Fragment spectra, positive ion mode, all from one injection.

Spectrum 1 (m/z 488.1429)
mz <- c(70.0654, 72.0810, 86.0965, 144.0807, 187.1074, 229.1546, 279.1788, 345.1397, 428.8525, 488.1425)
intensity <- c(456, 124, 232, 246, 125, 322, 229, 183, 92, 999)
Low-mass fragments fit 144.0807 C10H10N+, 86.0965 C5H12N+, 72.0810 C4H10N+, 70.0654 C4H8N+. Commonly read as 86.0965 (leucine or isoleucine immonium), 70.0654 (proline immonium), though other structures fit. Retention time: 93 s.

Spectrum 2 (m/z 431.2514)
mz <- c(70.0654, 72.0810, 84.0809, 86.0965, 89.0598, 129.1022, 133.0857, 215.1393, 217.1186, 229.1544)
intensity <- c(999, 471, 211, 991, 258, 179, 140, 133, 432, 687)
Best ion formula, uncertain: C19H35N4O7+. Retention time: 94 s.
Peak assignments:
m/z 70.0654 C4H8N+
m/z 72.0810 C4H10N+
m/z 84.0809 C5H10N+
m/z 86.0965 C5H12N+
m/z 89.0598 C4H9O2+
m/z 129.1022 C6H13N2O+
m/z 215.1393 C10H19N2O3+
m/z 217.1186 C9H17N2O4+
m/z 229.1544 C11H21N2O3+

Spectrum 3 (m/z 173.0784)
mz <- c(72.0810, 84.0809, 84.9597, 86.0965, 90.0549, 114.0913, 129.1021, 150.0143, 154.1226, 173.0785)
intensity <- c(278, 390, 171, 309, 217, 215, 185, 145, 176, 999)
Unassigned. Retention time: 95 s.

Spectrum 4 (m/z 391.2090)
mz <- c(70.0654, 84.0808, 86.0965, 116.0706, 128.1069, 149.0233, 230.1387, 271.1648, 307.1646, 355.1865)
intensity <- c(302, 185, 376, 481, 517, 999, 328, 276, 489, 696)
Ion C17H31N2O8+, likely [M+H]+ of C17H30N2O8; structure open. This scan alone may not settle the call. Retention time: 95 s.
Peak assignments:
m/z 70.0654 C4H8N+
m/z 84.0808 C5H10N+
m/z 86.0965 C5H12N+
m/z 116.0706 C5H10NO2+
m/z 128.1069 C7H14NO+
m/z 149.0233 C8H5O3+
m/z 230.1387 C11H20NO4+ loss of C6H11NO4
m/z 271.1648 C13H23N2O4+ loss of C4H8O4
m/z 307.1646 C16H23N2O4+ loss of CH8O4
m/z 355.1865 C17H27N2O6+ loss of 2 H2O
Ranked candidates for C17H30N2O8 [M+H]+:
CC(C)CC(NCC(=O)C(O)C(O)C(O)CO)C(=O)N1CCCC1C(=O)O (in silico) 0.11
not listed 0.89

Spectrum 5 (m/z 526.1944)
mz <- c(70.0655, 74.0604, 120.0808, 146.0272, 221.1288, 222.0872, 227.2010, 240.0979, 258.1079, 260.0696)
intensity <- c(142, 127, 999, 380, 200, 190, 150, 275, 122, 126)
Candidate ion formulas, none certain: C23H33N3O9P+ 0.24. Low-mass fragments fit 120.0808 C8H10N+, 74.0604 C3H8NO+, 70.0655 C4H8N+. Commonly read as 120.0808 (phenylalanine immonium), though other structures fit. Retention time: 96 s.

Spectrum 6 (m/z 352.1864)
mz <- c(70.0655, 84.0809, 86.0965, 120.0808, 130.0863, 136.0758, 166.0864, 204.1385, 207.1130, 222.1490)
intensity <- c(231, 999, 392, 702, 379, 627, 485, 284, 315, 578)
Best ion formula, uncertain: C17H26N3O5+. Retention time: 96 s.
Peak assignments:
m/z 70.0655 C4H8N+
m/z 84.0809 C5H10N+
m/z 86.0965 C5H12N+
m/z 120.0808 C8H10N+
m/z 130.0863 C6H12NO2+
m/z 136.0758 C8H10NO+
m/z 166.0864 C9H12NO2+ loss of C8H14N2O3
m/z 204.1385 C13H18NO+ loss of C4H8N2O4
m/z 207.1130 C11H15N2O2+ loss of C6H11NO3
m/z 222.1490 C13H20NO2+ loss of C4H6N2O3
Ranked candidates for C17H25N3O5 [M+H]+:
Gly-Leu-Tyr, CC(C)CC(NC(=O)CN)C(=O)NC(Cc1ccc(O)cc1)C(=O)O 0.15
Tyr-Ala-Val, CC(NC(=O)C(N)Cc1ccc(O)cc1)C(=O)NC(C(=O)O)C(C)C 0.06
Gly-Ile-Tyr, CCC(C)C(NC(=O)CN)C(=O)NC(Cc1ccc(O)cc1)C(=O)O 0.05
Ile-Gly-Tyr, CCC(C)C(N)C(=O)NCC(=O)NC(Cc1ccc(O)cc1)C(=O)O 0.03
not listed 0.71

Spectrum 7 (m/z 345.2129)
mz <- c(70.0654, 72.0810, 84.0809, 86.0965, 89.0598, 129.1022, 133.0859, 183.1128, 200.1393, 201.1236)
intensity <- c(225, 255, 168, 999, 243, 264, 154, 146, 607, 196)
Tentatively Asn-Ile-Val, CCC(C)C(NC(=O)C(N)CC(N)=O)C(=O)NC(C(=O)O)C(C)C or a related isomer (C15H28N4O5, [M+H]+). Retention time: 97 s.
Peak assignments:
m/z 70.0654 C4H8N+
m/z 72.0810 C4H10N+
m/z 84.0809 C5H10N+
m/z 86.0965 C5H12N+
m/z 89.0598 C4H9O2+
m/z 129.1022 C6H13N2O+
m/z 183.1128 C9H15N2O2+ loss of C6H14N2O3
m/z 200.1393 C9H18N3O2+ loss of C6H11NO3
m/z 201.1236 C9H17N2O3+ loss of C6H12N2O2
Ranked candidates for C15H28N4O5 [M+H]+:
Asn-Ile-Val, CCC(C)C(NC(=O)C(N)CC(N)=O)C(=O)NC(C(=O)O)C(C)C 0.29
Asn-Leu-Val, CC(C)CC(NC(=O)C(N)CC(N)=O)C(=O)NC(C(=O)O)C(C)C 0.07
not listed 0.64

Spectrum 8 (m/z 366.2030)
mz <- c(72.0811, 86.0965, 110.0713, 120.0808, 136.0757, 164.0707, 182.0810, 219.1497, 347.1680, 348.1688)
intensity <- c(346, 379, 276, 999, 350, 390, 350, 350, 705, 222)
Ion C18H28N3O5+, likely [M+H]+ of C18H27N3O5; structure open. Retention time: 97 s.
Peak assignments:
m/z 72.0811 C4H10N+
m/z 86.0965 C5H12N+
m/z 110.0713 C5H8N3+
m/z 120.0808 C8H10N+
m/z 136.0757 C8H10NO+
m/z 164.0707 C9H10NO2+
m/z 182.0810 C9H12NO3+ loss of C9H16N2O2
m/z 219.1497 C13H19N2O+ loss of C5H9NO4

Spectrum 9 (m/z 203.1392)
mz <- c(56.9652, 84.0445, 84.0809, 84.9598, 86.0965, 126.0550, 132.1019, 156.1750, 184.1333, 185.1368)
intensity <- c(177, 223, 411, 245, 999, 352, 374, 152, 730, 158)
Ion C9H19N2O3+, likely [M+H]+ of C9H18N2O3; structure open. Likely class: Carboxylic acids and derivatives. Retention time: 98 s.
Peak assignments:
m/z 84.0445 C4H6NO+ loss of C5H13NO2
m/z 84.0809 C5H10N+ loss of C4H9NO3
m/z 86.0965 C5H12N+ loss of C4H7NO3
m/z 126.0550 C6H8NO2+ loss of C3H11NO
m/z 132.1019 C6H14NO2+ loss of C3H5NO
Ranked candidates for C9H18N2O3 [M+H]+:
Ala-Ile, CCC(C)C(NC(=O)C(C)N)C(=O)O 0.05
2-(3-aminopropanoylamino)-3-methylpentanoic acid, CCC(C)C(NC(=O)CCN)C(=O)O 0.04
Ala-Leu, CC(C)CC(NC(=O)C(C)N)C(=O)O 0.04
not listed 0.87

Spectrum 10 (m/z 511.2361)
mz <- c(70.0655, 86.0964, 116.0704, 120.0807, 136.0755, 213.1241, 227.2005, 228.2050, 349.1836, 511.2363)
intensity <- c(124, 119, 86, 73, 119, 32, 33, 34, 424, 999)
Precursor loses C6H10O5 to 349.1836. Low-mass fragments fit 120.0807 C8H10N+, 116.0704 C5H10NO2+, 86.0964 C5H12N+, 70.0655 C4H8N+. Commonly read as 120.0807 (phenylalanine immonium), 86.0964 (leucine or isoleucine immonium), 70.0655 (proline immonium), though other structures fit. Retention time: 98 s.

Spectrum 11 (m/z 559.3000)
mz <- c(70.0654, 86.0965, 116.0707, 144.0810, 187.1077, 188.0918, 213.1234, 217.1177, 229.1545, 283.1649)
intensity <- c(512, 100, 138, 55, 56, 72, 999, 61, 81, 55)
Best ion formula, uncertain: C25H43N4O10+. Another ion of the same compound would help confirm this. Retention time: 99 s.
Peak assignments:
m/z 70.0654 C4H8N+
m/z 86.0965 C5H12N+
m/z 116.0707 C5H10NO2+
m/z 144.0810 C10H10N+
m/z 187.1077 C8H15N2O3+
m/z 188.0918 C8H14NO4+
m/z 213.1234 C10H17N2O3+
m/z 217.1177 C9H17N2O4+
m/z 229.1545 C11H21N2O3+
m/z 283.1649 C14H23N2O4+

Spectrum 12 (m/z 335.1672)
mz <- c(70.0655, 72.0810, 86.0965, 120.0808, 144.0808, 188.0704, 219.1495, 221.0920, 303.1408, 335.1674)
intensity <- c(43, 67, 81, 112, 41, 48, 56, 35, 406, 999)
Precursor loses CH4O to 303.1408. Low-mass fragments fit 120.0808 C8H10N+, 86.0965 C5H12N+, 72.0810 C4H10N+, 70.0655 C4H8N+. Commonly read as 120.0808 (phenylalanine immonium), 86.0965 (leucine or isoleucine immonium), though other structures fit. Retention time: 99 s.

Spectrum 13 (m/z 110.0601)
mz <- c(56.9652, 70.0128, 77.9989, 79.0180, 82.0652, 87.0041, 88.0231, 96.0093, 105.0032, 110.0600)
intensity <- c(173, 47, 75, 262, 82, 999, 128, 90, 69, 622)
Composition C6H8NO+; not identified further. Possibly formed in the source. Some main peaks are unassigned, so the spectrum may be mixed. Retention time: 99 s.

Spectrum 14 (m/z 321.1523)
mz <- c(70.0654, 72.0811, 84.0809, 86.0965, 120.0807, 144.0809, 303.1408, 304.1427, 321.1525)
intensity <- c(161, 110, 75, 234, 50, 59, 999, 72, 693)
Low-mass fragments fit 86.0965 C5H12N+, 84.0809 C5H10N+, 72.0811 C4H10N+, 70.0654 C4H8N+. Commonly read as 86.0965 (leucine or isoleucine immonium), 70.0654 (proline immonium), though other structures fit. Retention time: 100 s.

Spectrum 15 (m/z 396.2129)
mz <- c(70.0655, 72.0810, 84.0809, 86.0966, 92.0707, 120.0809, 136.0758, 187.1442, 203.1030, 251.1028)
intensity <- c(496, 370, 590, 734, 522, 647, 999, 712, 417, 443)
Best ion formula, uncertain: C19H30N3O6+. Retention time: 100 s.
Peak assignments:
m/z 70.0655 C4H8N+
m/z 72.0810 C4H10N+
m/z 84.0809 C5H10N+
m/z 86.0966 C5H12N+
m/z 92.0707 C3H10NO2+
m/z 120.0809 C8H10N+
m/z 136.0758 C8H10NO+
m/z 187.1442 C9H19N2O2+
m/z 203.1030 C8H15N2O4+ loss of C11H15NO2
m/z 251.1028 C12H15N2O4+ loss of C7H15NO2
Ranked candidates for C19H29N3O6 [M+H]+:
Thr-Ile-Tyr, CCC(C)C(NC(=O)C(N)C(C)O)C(=O)NC(Cc1ccc(O)cc1)C(=O)O 0.14
Leu-Thr-Tyr, CC(C)CC(N)C(=O)NC(C(=O)NC(Cc1ccc(O)cc1)C(=O)O)C(C)O 0.07
not listed 0.79

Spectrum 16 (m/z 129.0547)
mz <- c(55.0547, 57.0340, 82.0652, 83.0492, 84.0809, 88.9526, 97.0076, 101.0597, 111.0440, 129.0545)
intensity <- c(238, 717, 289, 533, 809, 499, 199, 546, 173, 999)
Precursor loses H2O to 111.0440, CO to 101.0597, CH2O2 to 83.0492, C2H2O3 to 55.0547. Low-mass fragments fit 111.0440 C6H7O2+, 101.0597 C5H9O2+, 83.0492 C5H7O+, 57.0340 C3H5O+, 55.0547 C4H7+. Retention time: 101 s.

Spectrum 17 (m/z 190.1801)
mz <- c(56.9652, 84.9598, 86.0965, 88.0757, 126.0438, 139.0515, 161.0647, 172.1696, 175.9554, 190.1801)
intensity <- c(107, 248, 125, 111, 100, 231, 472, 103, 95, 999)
Composition C10H24NO2+; not identified further. Retention time: 101 s.

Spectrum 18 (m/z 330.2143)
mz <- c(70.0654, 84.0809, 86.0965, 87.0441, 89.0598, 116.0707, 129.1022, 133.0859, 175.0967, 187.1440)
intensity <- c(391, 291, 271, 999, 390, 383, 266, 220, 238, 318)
Low-mass fragments fit 129.1022 C6H13N2O+, 116.0707 C5H10NO2+, 89.0598 C4H9O2+, 87.0441 C4H7O2+, 86.0965 C5H12N+, 84.0809 C5H10N+, 70.0654 C4H8N+. Commonly read as 89.0598 (polyethylene glycol unit), 86.0965 (leucine or isoleucine immonium), 84.0809 (lysine or pipecolate immonium), though other structures fit. Retention time: 101 s.

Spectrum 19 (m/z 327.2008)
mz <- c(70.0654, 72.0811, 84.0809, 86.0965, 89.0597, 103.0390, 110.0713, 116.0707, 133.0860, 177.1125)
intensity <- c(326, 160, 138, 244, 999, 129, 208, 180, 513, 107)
Low-mass fragments fit 116.0707 C5H10NO2+, 110.0713 C5H8N3+, 103.0390 C4H7O3+, 89.0597 C4H9O2+, 86.0965 C5H12N+, 84.0809 C5H10N+, 72.0811 C4H10N+, 70.0654 C4H8N+. Commonly read as 110.0713 (histidine immonium), 89.0597 (polyethylene glycol unit), 86.0965 (leucine or isoleucine immonium), though other structures fit. Retention time: 101 s.

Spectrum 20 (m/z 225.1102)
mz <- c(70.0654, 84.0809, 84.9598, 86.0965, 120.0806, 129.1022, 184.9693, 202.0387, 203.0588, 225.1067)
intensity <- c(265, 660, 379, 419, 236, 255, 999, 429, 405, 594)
Low-mass fragments fit 129.1022 C6H13N2O+, 120.0806 C8H10N+, 86.0965 C5H12N+, 84.0809 C5H10N+, 70.0654 C4H8N+. Commonly read as 120.0806 (phenylalanine immonium), 86.0965 (leucine or isoleucine immonium), 84.0809 (lysine or pipecolate immonium), though other structures fit. Retention time: 102 s.

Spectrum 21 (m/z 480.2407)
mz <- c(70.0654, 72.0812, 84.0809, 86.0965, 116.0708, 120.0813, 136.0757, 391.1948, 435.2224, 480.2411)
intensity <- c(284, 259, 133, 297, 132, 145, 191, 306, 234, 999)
Best ion formula, uncertain: C20H35N5NaO7+. Another ion of the same compound would help confirm this. Retention time: 102 s.
Peak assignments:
m/z 70.0654 C4H8N+
m/z 72.0812 C4H10N+
m/z 84.0809 C5H10N+
m/z 86.0965 C5H12N+
m/z 116.0708 C5H10NO2+
m/z 120.0813 C8H10N+
m/z 136.0757 C8H10NO+
m/z 391.1948 C17H28N4NaO5+ loss of C3H7NO2
m/z 435.2224 C19H32N4NaO6+ loss of CH3NO
m/z 480.2411 precursor

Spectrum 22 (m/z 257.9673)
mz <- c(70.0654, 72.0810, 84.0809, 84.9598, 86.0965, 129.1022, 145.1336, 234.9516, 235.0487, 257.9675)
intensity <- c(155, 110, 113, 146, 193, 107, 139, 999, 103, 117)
Not annotated. Retention time: 103 s.

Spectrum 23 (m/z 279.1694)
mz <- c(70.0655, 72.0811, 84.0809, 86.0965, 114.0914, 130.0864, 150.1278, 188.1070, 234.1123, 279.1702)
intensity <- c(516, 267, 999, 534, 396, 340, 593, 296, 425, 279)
Best ion formula, uncertain: C15H23N2O3+. Retention time: 103 s.
Peak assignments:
m/z 70.0655 C4H8N+
m/z 72.0811 C4H10N+
m/z 84.0809 C5H10N+ loss of C10H13NO3
m/z 86.0965 C5H12N+ loss of C10H11NO3
m/z 114.0914 C6H12NO+ loss of C9H11NO2
m/z 130.0864 C6H12NO2+ loss of C9H11NO
m/z 150.1278 C10H16N+ loss of C5H7NO3
m/z 188.1070 C12H14NO+ loss of C3H9NO2
m/z 234.1123 C13H16NO3+ loss of C2H7N
m/z 279.1702 precursor

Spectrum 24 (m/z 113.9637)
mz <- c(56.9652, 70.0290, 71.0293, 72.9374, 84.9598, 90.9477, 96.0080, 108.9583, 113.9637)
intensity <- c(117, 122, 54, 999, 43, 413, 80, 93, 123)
Likely iron adduct ion: FeC2H4NO+. Retention time: 103 s.

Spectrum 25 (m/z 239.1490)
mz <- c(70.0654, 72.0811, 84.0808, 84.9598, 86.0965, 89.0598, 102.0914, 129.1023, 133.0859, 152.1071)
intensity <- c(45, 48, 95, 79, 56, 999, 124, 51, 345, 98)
Tentatively pentaethylene glycol, OCCOCCOCCOCCOCCO or a related isomer (C10H22O6, [M+H]+). Likely class: Organooxygen compounds. Retention time: 104 s.
Peak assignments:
m/z 89.0598 C4H9O2+ loss of C6H14O4
Ranked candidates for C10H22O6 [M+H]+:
pentaethylene glycol, OCCOCCOCCOCCOCCO 0.45
2-[2-[1-[2-(2-hydroxyethoxy)ethoxy]ethoxy]ethoxy]ethanol, CC(OCCOCCO)OCCOCCO 0.03
not listed 0.52

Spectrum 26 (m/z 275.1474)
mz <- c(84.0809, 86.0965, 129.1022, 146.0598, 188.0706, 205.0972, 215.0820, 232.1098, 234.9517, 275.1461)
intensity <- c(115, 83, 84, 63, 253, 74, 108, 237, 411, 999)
Low-mass fragments fit 129.1022 C6H13N2O+, 86.0965 C5H12N+, 84.0809 C5H10N+. Commonly read as 86.0965 (leucine or isoleucine immonium), 84.0809 (lysine or pipecolate immonium), though other structures fit. Retention time: 104 s.

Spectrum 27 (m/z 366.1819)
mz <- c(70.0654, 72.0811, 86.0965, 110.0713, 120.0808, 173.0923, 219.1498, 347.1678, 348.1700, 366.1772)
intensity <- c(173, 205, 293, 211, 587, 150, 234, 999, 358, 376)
Low-mass fragments fit 120.0808 C8H10N+, 110.0713 C5H8N3+, 86.0965 C5H12N+, 72.0811 C4H10N+, 70.0654 C4H8N+. Commonly read as 120.0808 (phenylalanine immonium), 110.0713 (histidine immonium), 86.0965 (leucine or isoleucine immonium), though other structures fit. Retention time: 104 s.

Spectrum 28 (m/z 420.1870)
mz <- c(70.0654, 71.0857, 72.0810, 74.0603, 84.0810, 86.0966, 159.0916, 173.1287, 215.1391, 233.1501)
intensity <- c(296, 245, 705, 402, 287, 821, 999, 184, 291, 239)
Candidate ion formulas, none certain: C19H26N5O6+ 0.26. Low-mass fragments fit 159.0916 C10H11N2+, 86.0966 C5H12N+, 84.0810 C5H10N+, 74.0603 C3H8NO+, 72.0810 C4H10N+, 71.0857 C5H11+, 70.0654 C4H8N+. Commonly read as 159.0916 (tryptophan immonium), 86.0966 (leucine or isoleucine immonium), 84.0810 (lysine or pipecolate immonium), though other structures fit. Retention time: 104 s.

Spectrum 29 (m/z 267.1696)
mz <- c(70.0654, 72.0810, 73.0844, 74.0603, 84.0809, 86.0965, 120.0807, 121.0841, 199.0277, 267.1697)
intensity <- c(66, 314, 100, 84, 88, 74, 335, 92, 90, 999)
Candidate ion formulas, none certain: C14H23N2O3+ 0.44. Low-mass fragments fit 120.0807 C8H10N+, 86.0965 C5H12N+, 84.0809 C5H10N+, 74.0603 C3H8NO+, 72.0810 C4H10N+, 70.0654 C4H8N+. Commonly read as 120.0807 (phenylalanine immonium), 86.0965 (leucine or isoleucine immonium), 84.0809 (lysine or pipecolate immonium), though other structures fit. Retention time: 106 s.

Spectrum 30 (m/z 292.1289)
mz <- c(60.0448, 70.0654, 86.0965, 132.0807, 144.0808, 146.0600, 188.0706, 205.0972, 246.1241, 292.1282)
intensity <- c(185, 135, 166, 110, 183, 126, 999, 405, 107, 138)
Likely NC(CO)C(=O)NC(Cc1c[nH]c2ccccc12)C(=O)O or a close isomer (C14H17N3O4, [M+H]+). Retention time: 107 s.
Peak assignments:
m/z 60.0448 C2H6NO+
m/z 70.0654 C4H8N+
m/z 86.0965 C5H12N+
m/z 132.0807 C9H10N+ loss of C5H8N2O4
m/z 144.0808 C10H10N+ loss of C4H8N2O4
m/z 146.0600 C9H8NO+ loss of C5H10N2O3
m/z 188.0706 C11H10NO2+ loss of C3H8N2O2
m/z 205.0972 C11H13N2O2+ loss of C3H5NO2
m/z 246.1241 C13H16N3O2+ loss of CH2O2
m/z 292.1282 precursor
Ranked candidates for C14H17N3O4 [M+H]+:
NC(CO)C(=O)NC(Cc1c[nH]c2ccccc12)C(=O)O 0.71
not listed 0.29

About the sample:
Species: Homo sapiens
Mass spectrometer: Q Exactive
Study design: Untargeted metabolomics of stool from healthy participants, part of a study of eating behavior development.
Clinical group: healthy
Material: stool
Method: C18 RP-UHPLC, Q Exactive, positive mode
Extract: ethanol-water (9:1)
Data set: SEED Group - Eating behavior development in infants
Tags: Metabolomics
Accession: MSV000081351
